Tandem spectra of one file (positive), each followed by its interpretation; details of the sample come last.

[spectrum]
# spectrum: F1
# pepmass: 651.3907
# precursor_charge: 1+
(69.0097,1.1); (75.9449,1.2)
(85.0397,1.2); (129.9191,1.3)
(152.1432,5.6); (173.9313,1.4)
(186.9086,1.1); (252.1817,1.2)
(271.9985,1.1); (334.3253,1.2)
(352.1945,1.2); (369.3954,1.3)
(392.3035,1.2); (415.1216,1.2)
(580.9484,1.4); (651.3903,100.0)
The ion is C30H60NaO13+. This ion alone may not settle the call. Retention 8.3 min.

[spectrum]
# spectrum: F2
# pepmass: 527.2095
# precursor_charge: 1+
(89.0588,15.3) = C4H9O2+; (109.0999,5.6) = C8H13+
(129.0536,5.6) = C6H9O3+; (133.0850,17.9) = C6H13O3+
(135.0793,6.0) = C9H11O+; (137.0583,4.9) = C8H9O2+
(161.0951,5.5) = C11H13O+; (177.1107,5.2) = C8H17O4+
(181.0843,5.4) = C10H13O3+; (191.1046,5.9) = C12H15O2+
(217.1210,5.6) = C14H17O2+; (283.1715,7.6)
(283.2359,6.8); (284.2386,7.3)
(345.1481,6.0); (367.1344,38.5) = C16H24NaO8+ loss of C7H12O4
(381.1483,23.7) = C17H26NaO8+ loss of C6H10O4; (527.2086,100.0) = C23H36NaO12+ (precursor)
Ion formula probably C23H36NaO12+. This scan alone may not settle the call. Retention 8.4 min.

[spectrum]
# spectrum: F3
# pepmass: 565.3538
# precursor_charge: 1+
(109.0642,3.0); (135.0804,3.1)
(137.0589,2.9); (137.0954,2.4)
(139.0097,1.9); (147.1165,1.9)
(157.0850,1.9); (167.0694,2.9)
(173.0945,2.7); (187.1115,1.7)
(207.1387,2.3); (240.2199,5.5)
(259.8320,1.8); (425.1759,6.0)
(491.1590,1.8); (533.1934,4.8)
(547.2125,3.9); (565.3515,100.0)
The ion is C26H54NaO11+. This ion alone may not settle the call. Retention 7.5 min.

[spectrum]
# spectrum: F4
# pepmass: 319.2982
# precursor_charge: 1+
(67.0535,3.1) = C5H7+; (81.0691,11.8) = C6H9+
(83.0846,2.8) = C6H11+; (95.0847,16.9) = C7H11+
(97.1004,3.3) = C7H13+; (107.0848,2.8) = C8H11+
(109.1003,14.2) = C8H13+; (121.1003,5.7) = C9H13+ loss of C13H26O
(123.1158,10.8) = C9H15+ loss of C13H24O; (135.1159,5.5) = C10H15+ loss of C12H24O
(137.1315,6.5) = C10H17+ loss of C12H22O; (147.1154,3.1) = C11H15+ loss of C11H24O
(149.1312,3.3) = C11H17+ loss of C11H22O; (151.1473,5.0) = C11H19+ loss of C11H20O
(161.1313,2.6) = C12H17+ loss of C10H22O; (165.1624,2.9) = C12H21+ loss of C10H18O
(301.2871,16.0) = C22H37+ loss of H2O; (319.2967,100.0) = C22H39O+ (precursor)
Likely formula C22H40O2 ([M+H-H2O]+, ion C22H39O+). Retention 11.2 min.

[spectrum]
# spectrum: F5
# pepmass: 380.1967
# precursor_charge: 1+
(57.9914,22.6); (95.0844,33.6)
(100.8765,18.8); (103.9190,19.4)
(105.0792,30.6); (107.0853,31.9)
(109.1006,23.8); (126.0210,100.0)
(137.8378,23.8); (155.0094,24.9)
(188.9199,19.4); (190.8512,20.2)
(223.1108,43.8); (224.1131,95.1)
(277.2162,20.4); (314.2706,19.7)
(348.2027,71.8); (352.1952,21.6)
Low-mass fragments fit 109.1006 C8H13+, 95.0844 C7H11+. Retention 9.7 min.

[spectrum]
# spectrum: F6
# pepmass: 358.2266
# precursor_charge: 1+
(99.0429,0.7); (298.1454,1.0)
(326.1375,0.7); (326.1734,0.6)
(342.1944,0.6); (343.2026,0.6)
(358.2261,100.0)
Ion formula probably C24H28N3+. Retention 8.1 min.

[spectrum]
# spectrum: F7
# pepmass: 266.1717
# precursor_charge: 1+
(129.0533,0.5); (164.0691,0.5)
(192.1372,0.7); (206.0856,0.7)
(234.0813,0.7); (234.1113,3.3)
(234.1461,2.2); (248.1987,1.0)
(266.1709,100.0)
The ion is C13H25NNaO3+. This ion alone may not settle the call. Retention 7.3 min.

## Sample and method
Source given for the study: environmental samples
Instrument: LTQ Orbitrap Elite
Sample metadata: material: seawater or river water, PPL solid-phase extract
Dataset: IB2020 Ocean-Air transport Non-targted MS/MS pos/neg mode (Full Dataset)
